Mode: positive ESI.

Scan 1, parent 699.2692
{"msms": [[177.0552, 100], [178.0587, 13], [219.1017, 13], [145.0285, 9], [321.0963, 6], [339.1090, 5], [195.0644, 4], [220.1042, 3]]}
[M+H]+ of C36H42O14; a weak lead is COc1cc(C=CC(=O)OCC2OC(Oc3ccc(CC4COC(c5ccc(O)c(OC)c5)C4CO)cc3OC)C(O)C(O)C2O)ccc1O or something close to it. Observed at 4.8 min.
Annotated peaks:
  145.0285: C9H5O2+
  177.0552: C10H9O3+
  219.1017: C13H15O3+
  321.0963: C16H17O7+
  339.1090: C16H19O8+
Ranked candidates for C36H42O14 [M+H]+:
  0.10 COc1cc(C=CC(=O)OCC2OC(OCC3C(Cc4ccc(O)c(OC)c4)COC3c3ccc(O)c(OC)c3)C(O)C(O)C2O)ccc1O
  0.07 COc1cc(C=CC(=O)OCC2OC(OCC3C(CO)Cc4cc(OC)c(O)cc4C3c3ccc(O)c(OC)c3)C(O)C(O)C2O)ccc1O (in silico)
  0.05 COc1cc(C=CC(=O)OCC2OC(Oc3ccc(CC4COC(c5ccc(O)c(OC)c5)C4CO)cc3OC)C(O)C(O)C2O)ccc1O
  0.78 other

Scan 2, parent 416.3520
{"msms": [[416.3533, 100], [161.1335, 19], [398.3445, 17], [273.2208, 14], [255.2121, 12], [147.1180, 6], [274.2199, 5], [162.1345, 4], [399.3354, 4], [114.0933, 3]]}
Tentative composition C27H46NO2+. The call may need more than this one scan. Observed at 5.5 min.

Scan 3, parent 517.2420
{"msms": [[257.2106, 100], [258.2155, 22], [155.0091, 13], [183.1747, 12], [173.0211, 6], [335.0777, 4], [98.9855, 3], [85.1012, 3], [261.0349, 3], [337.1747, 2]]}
Tentatively the lipid LPI 12:0 (C21H41O12P, [M+H]+). Observed at 5.6 min.
Annotated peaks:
  173.0211: C3H10O6P+
  183.1747: C12H23O+
  257.2106: C15H29O3+

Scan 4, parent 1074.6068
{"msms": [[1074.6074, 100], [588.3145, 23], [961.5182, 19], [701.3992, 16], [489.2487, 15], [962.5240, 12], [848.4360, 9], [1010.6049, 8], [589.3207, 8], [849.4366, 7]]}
C56H84N9O10S+; most likely C56H83N9O10S as [M+H]+. No structure assigned. Observed at 6.5 min.
Annotated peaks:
  961.5182: C50H73N8O9S+
  962.5240: C54H72N7O7S+
  1010.6049: C55H80N9O9+ loss of CH4OS
  1074.6074: C56H84N9O10S+ (precursor)
Ranked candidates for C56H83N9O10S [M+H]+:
  0.49 CCC(C)C1N=C(O)C(CC(C)C)N=C(O)C(CC[S+](C)[O-])N=C(O)C(C(C)CC)N=C(O)C(C(C)C)N=C(O)C(Cc2ccccc2)N=C(O)C(Cc2ccccc2)N=C(O)C2CCCN2C(=O)C2CCCN2C1=O
  0.18 Cyclolinopeptide C, CCC(C)C1NC(=O)C(CC[S+](C)[O-])NC(=O)C(C(C)CC)NC(=O)C(C(C)C)NC(=O)C(Cc2ccccc2)NC(=O)C(Cc2ccccc2)NC(=O)C2CCCN2C(=O)C2CCCN2C(=O)C(C(C)CC)NC1=O
  0.33 other

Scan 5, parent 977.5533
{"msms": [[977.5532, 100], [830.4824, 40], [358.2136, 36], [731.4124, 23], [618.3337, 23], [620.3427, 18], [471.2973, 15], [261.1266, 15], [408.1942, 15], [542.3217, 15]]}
[M+H]+ of C51H76N8O9S; a weak lead is Cyclolinopeptide E, CCC(C)C1NC(=O)C(Cc2ccccc2)NC(=O)C(C(C)CC)NC(=O)C2CCCN2C(=O)C(Cc2ccccc2)NC(=O)C(C(C)C)NC(=O)C(C(C)CC)NC(=O)C(CC[S+](C)[O-])NC1=O or something close to it. Class: Carboxylic acids and derivatives. Observed at 6.8 min.
Ranked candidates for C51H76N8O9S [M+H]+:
  0.30 CCC(C)C1N=C(O)C(Cc2ccccc2)N=C(O)C(CC(C)C)N=C(O)C2CCCN2C(=O)C(Cc2ccccc2)N=C(O)C(C(C)C)N=C(O)C(CC(C)C)N=C(O)C(CC[S+](C)[O-])N=C1O
  0.10 Cyclolinopeptide E, CCC(C)C1NC(=O)C(Cc2ccccc2)NC(=O)C(C(C)CC)NC(=O)C2CCCN2C(=O)C(Cc2ccccc2)NC(=O)C(C(C)C)NC(=O)C(C(C)CC)NC(=O)C(CC[S+](C)[O-])NC1=O
  0.60 other

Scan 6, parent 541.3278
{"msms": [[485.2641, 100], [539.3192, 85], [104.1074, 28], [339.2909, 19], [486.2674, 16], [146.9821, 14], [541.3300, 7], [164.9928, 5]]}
Losses from the precursor: C4H8 to 485.2641. Fragments with one fitting formula: 104.1074 C5H14NO+. Possible markers: 104.1074 (choline). Observed at 7.2 min.

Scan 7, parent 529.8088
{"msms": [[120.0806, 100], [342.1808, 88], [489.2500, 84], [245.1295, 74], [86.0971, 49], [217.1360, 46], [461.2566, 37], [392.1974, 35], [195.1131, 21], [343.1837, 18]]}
Fragments with one fitting formula: 120.0806 C8H10N+, 86.0971 C5H12N+. Possible markers: 120.0806 (phenylalanine immonium), 86.0971 (leucine or isoleucine immonium). Observed at 7.4 min.

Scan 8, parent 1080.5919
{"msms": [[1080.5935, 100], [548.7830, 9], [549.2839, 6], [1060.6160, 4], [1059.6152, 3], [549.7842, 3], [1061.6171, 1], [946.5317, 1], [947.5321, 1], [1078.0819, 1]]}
Tentative composition C56H83N9NaO9S+. This ion alone may not settle the call. Observed at 7.4 min.

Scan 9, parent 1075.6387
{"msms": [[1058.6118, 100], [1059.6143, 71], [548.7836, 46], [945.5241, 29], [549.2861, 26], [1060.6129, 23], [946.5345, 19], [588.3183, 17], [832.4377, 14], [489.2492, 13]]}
Tentative composition C56H87N10O9S+. This ion alone may not settle the call. Observed at 7.4 min.
Annotated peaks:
  945.5241: C50H73N8O8S+
  1058.6118: C56H84N9O9S+ loss of NH3
  1059.6143: C56H85N9O9S+•
  1060.6129: C55H84N10O9S+•

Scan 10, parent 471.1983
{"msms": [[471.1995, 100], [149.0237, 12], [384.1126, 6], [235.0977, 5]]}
Tentative composition C24H32NaO8+. Observed at 7.4 min.
Annotated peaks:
  149.0237: C8H5O3+
  235.0977: C13H15O4+
  471.1995: C24H32NaO8+ (precursor)

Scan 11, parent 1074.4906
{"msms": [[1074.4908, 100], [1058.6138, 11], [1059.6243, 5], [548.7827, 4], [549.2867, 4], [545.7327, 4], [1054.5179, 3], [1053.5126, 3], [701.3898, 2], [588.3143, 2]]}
The ion is C55H73N9NaO8S2+. This ion alone may not settle the call. Observed at 7.5 min.

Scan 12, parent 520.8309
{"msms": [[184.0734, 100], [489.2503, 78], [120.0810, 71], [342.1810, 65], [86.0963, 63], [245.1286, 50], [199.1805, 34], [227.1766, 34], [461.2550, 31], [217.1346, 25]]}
Fragments with one fitting formula: 120.0810 C8H10N+, 86.0963 C5H12N+. Possible markers: 120.0810 (phenylalanine immonium). Observed at 7.6 min.

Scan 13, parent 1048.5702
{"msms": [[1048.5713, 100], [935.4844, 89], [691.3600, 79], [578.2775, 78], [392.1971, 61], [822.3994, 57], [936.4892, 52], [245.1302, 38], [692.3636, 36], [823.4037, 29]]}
[M+H]+ of C57H77N9O8S; a weak lead is CCC(C)C1NC(=O)C(Cc2c[nH]c3ccccc23)NC(=O)C(Cc2ccccc2)NC(=O)C(Cc2ccccc2)NC(=O)C2CCCN2C(=O)C(CC(C)C)NC(=O)C(CC(C)C)NC(=O)C(CCSC)NC1=O or something close to it. Class: Carboxylic acids and derivatives. Observed at 7.9 min.
Annotated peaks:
  935.4844: C51H67N8O7S+
  936.4892: C51H68N8O7S+•
  1048.5713: C57H78N9O8S+ (precursor)
Ranked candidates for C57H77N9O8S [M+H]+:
  0.18 CCC(C)C1NC(=O)C(Cc2c[nH]c3ccccc23)NC(=O)C(Cc2ccccc2)NC(=O)C(Cc2ccccc2)NC(=O)C2CCCN2C(=O)C(CC(C)C)NC(=O)C(CC(C)C)NC(=O)C(CCSC)NC1=O
  0.08 CCC(C)C1NC(=O)C(Cc2c[nH]c3ccccc23)NC(=O)C(Cc2ccccc2)NC(=O)C(Cc2ccccc2)NC(=O)C2CCCN2C(=O)C(C(C)CC)NC(=O)C(C(C)CC)NC(=O)C(CCSC)NC1=O (in silico)
  0.74 other

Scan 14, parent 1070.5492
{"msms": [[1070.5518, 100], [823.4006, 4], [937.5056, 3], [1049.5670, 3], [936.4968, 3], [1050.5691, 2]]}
[M+Na]+ of C57H77N9O8S; a weak lead is CCC(C)C1NC(=O)C(Cc2c[nH]c3ccccc23)NC(=O)C(Cc2ccccc2)NC(=O)C(Cc2ccccc2)NC(=O)C2CCCN2C(=O)C(CC(C)C)NC(=O)C(CC(C)C)NC(=O)C(CCSC)NC1=O or something close to it. This ion alone may not settle the call. Observed at 7.9 min.

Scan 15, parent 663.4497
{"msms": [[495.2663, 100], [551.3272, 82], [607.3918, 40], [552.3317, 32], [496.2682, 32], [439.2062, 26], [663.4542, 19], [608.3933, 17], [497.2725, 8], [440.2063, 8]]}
Likely Tris(2,4-di-tert-butylphenyl)phosphate, CC(C)(C)c1ccc(OP(=O)(Oc2ccc(C(C)(C)C)cc2C(C)(C)C)Oc2ccc(C(C)(C)C)cc2C(C)(C)C)c(C(C)(C)C)c1 (C42H63O4P, [M+H]+). Observed at 11.8 min.
Annotated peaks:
  495.2663: C30H40O4P+
  551.3272: C34H48O4P+
  607.3918: C38H56O4P+ loss of C4H8
  663.4542: C42H64O4P+ (precursor)
Ranked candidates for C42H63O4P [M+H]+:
  0.84 Tris(2,4-di-tert-butylphenyl)phosphate, CC(C)(C)c1ccc(OP(=O)(Oc2ccc(C(C)(C)C)cc2C(C)(C)C)Oc2ccc(C(C)(C)C)cc2C(C)(C)C)c(C(C)(C)C)c1
  0.16 other

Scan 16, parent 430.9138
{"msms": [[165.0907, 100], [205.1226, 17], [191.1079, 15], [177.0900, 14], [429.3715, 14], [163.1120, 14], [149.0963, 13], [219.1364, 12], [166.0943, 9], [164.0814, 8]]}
Likely salt cluster ion: C6H6O12Na7+. A better scan would help confirm this. Observed at 13.2 min.

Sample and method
Source given for the study: food metagenome
Instrument: maXis
Preparation in this study: Standard ethanol extraction; C18 reversed-phase UHPLC on a Bruker maXis Impact, positive-mode LC-MS/MS.
Run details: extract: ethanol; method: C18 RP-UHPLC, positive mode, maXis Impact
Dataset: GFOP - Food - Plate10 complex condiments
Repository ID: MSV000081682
